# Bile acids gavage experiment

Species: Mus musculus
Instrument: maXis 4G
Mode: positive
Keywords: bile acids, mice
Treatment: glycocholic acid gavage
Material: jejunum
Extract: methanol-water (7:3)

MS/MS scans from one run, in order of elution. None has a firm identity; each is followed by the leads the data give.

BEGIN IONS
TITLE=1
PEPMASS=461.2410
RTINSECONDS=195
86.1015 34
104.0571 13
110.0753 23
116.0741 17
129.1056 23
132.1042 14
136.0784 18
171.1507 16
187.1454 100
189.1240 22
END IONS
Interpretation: Formula: undetermined. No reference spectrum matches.

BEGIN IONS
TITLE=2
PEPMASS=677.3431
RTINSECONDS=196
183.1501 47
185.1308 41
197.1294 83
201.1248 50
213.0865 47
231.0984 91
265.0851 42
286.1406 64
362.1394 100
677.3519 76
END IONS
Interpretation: Formula: undetermined. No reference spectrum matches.

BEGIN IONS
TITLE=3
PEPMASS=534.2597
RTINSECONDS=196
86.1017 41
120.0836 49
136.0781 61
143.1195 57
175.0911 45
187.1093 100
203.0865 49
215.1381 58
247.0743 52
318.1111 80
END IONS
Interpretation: Formula: undetermined. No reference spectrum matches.

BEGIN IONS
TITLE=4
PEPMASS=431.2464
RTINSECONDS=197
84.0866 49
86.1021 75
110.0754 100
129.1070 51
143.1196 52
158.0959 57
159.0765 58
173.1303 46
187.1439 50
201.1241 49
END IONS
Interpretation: Small ions: 159.0765 C6H11N2O3+. Formula: undetermined. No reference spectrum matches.

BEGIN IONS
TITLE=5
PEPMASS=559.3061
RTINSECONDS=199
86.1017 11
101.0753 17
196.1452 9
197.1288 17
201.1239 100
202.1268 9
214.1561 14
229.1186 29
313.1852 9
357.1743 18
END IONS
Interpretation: Main product ions: 357.1743 C10H25N6O8+, 229.1186 C10H17N2O4+, 214.1561 C10H20N3O2+, 201.1239 C9H17N2O3+, 197.1288 C10H17N2O2+, 196.1452 C10H18N3O+. Ion formula probably C24H43N6O9+.

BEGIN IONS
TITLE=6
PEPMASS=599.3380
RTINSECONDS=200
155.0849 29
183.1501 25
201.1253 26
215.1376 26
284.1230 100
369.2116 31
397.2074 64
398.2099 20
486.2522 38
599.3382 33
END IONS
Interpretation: Ion C27H47N6O9+, likely [M+H]+ of C27H46N6O9; structure open.

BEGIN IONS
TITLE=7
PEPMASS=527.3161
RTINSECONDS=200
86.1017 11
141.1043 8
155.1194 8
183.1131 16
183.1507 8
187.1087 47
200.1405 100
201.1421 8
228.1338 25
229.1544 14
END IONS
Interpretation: Fragment formulas: 229.1544 C11H21N2O3+, 200.1405 C9H18N3O2+, 187.1087 C8H15N2O3+, 183.1507 C10H19N2O+, 183.1131 C9H15N2O2+. Ion formula probably C24H43N6O7+.

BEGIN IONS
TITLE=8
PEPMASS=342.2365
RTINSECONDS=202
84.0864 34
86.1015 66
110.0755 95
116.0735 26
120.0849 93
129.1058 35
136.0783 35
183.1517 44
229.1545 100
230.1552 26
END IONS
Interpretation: Ion C17H32N3O4+, likely [M+H]+ of C17H31N3O4; structure open. Some main peaks are unassigned, so the spectrum may be mixed.

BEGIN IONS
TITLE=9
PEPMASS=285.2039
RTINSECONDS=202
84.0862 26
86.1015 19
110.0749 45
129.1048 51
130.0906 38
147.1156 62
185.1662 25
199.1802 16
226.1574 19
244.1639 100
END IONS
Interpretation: Formula: undetermined. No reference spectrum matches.

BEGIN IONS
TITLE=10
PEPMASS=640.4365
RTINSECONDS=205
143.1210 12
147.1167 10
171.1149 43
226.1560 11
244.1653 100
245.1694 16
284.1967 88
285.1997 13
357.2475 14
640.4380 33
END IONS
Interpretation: Peaks explained: 357.2475 C12H33N6O6+, 284.1967 C14H26N3O3+, 244.1653 C11H22N3O3+. Ion C31H58N7O7+, likely [M+H]+ of C31H57N7O7; structure open.

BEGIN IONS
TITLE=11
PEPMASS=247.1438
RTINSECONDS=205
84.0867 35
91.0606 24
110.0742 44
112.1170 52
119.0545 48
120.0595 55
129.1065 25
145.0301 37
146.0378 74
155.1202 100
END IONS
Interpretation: Ion formula probably C14H19N2O2+. A better scan would help confirm this. Some main peaks are unassigned, so the spectrum may be mixed.

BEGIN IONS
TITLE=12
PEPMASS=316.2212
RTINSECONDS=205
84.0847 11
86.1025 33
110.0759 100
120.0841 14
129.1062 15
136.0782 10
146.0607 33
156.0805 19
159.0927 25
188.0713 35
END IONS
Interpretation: Ion formula probably C15H30N3O4+. A better scan would help confirm this. Some main peaks are unassigned, so the spectrum may be mixed.

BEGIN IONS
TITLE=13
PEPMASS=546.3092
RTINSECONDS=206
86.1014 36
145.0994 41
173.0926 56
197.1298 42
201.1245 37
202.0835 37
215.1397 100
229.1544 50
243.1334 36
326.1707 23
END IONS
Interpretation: Ion C24H44N5O9+, likely [M+H]+ of C24H43N5O9; structure open. A better scan would help confirm this.

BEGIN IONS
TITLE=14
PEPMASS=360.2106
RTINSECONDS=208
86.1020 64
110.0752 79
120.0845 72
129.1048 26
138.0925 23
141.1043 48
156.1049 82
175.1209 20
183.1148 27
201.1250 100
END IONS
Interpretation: Ion formula probably C16H30N3O6+. A better scan would help confirm this. Some main peaks are unassigned, so the spectrum may be mixed.

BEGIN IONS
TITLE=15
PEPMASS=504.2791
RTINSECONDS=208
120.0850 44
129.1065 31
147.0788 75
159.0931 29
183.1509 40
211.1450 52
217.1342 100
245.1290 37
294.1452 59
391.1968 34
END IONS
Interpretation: Ion formula probably C25H38N5O6+. A better scan would help confirm this.
